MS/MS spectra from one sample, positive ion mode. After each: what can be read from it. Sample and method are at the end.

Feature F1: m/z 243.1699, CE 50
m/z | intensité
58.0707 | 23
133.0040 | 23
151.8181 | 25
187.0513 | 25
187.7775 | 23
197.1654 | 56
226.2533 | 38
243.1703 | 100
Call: Tentative composition C12H23N2O3+. A better scan would help confirm this. Retention time: 5.1 min.

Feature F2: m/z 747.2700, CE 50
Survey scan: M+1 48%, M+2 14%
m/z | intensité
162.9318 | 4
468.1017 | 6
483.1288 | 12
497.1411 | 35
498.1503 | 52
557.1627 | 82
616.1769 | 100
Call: Ranked ion formulas (unconfirmed): C34H43N4O15+ (95% of fragment height). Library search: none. Retention time: 5.1 min.

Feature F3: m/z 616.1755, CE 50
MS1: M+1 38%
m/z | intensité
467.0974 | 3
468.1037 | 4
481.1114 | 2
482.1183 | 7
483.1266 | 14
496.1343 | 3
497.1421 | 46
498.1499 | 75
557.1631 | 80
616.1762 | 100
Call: Ranked ion formulas (unconfirmed): C28H30N3O13+ (96% of fragment height). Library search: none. Retention time: 5.1 min.

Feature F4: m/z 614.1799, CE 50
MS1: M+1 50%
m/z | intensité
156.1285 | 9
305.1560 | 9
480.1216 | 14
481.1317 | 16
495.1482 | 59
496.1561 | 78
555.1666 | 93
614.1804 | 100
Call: No confident formula. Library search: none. Retention time: 5.2 min.

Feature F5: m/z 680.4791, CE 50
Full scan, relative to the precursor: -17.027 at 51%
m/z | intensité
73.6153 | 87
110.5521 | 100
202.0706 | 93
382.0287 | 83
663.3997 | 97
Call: Tentative composition C42H67NO4P+. This ion alone may not settle the call. Some main peaks are unassigned, so the spectrum may be mixed. Retention time: 5.2 min.

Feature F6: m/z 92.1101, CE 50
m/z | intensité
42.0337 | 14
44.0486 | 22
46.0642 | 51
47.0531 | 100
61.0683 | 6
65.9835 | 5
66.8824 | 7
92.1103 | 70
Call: Neutral losses: C2H7N to 47.0531. No confident formula. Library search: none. Retention time: 5.2 min.

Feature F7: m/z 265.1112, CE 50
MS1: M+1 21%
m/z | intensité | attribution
81.0448 | 21 | C4H5N2+
101.4944 | 11 | 
104.5491 | 10 | 
122.0710 | 100 | C6H8N3+
144.0482 | 21 | C6H10NOS+
152.4873 | 11 | 
170.4084 | 13 | 
Call: The ion is C12H17N4OS+. Confidence 1.00. Retention time: 5.2 min.

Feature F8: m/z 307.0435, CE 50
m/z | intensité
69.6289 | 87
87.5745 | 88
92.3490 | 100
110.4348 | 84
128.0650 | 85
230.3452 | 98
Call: Tentative composition C10H12KN4O5+. This ion alone may not settle the call. Some main peaks are unassigned, so the spectrum may be mixed. Retention time: 5.2 min.

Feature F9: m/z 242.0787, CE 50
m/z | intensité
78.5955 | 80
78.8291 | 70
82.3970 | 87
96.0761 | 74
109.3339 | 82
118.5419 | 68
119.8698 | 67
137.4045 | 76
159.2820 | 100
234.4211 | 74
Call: The ion is C9H17KNO4+. This ion alone may not settle the call. Some main peaks are unassigned, so the spectrum may be mixed. Retention time: 5.2 min.

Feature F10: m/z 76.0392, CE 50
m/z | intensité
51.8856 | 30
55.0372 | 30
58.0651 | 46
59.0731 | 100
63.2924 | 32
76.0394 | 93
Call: Tentative composition C2H6NO2+. Some main peaks are unassigned, so the spectrum may be mixed. Retention time: 5.3 min.

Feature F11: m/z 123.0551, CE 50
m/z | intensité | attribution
43.5818 | 4 | 
49.4708 | 3 | 
76.0940 | 6 | 
80.0496 | 22 | C5H6N+ (HNCO lost)
82.4673 | 4 | 
123.0553 | 100 | precursor
Call: Likely formula C6H6N2O ([M+H]+, ion C6H7N2O+). A better scan would help confirm this. Confidence 0.80. Retention time: 5.3 min.
Structure candidates for C6H6N2O [M+H]+, most likely first: 39% Nicotinamide, NC(=O)c1cccnc1 | 8% Isonicotinamide, NC(=O)c1ccncc1 | 4% 4H-pyrrolo[1,2-e][1,2,5]oxadiazine, C1=NOc2cccn2C1 | 49% other

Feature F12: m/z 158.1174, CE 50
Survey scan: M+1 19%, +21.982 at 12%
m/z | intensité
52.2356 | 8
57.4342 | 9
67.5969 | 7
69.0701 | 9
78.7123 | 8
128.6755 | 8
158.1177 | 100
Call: The ion is C8H16NO2+. A better scan would help confirm this. Retention time: 5.3 min.

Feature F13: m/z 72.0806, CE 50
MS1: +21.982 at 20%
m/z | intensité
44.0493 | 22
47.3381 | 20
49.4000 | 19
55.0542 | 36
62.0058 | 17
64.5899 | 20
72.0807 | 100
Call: Likely formula C4H9N ([M+H]+, ion C4H10N+). Retention time: 5.3 min.

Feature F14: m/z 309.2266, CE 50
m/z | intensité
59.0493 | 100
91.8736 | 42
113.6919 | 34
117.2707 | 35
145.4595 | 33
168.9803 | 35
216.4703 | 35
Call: Likely formula C15H32O6 ([M+H]+, ion C15H33O6+). Some main peaks are unassigned, so the spectrum may be mixed. Retention time: 5.3 min.

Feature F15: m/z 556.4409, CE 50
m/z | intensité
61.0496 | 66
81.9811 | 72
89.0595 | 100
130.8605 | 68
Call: Tentative composition C28H62NO9+. Some main peaks are unassigned, so the spectrum may be mixed. Retention time: 5.3 min.

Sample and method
Species: Homo sapiens (uninfected)
Instrument: Thermo Orbitrap Exploris 240
This injection: time: 12 h; treatment: vehicle (DMSO); material: red blood cells; health: uninfected; chromatography: HILIC; Atlantis Premier BEH Z-HILIC (100 x 2.1mm, 1.7um)
Dataset: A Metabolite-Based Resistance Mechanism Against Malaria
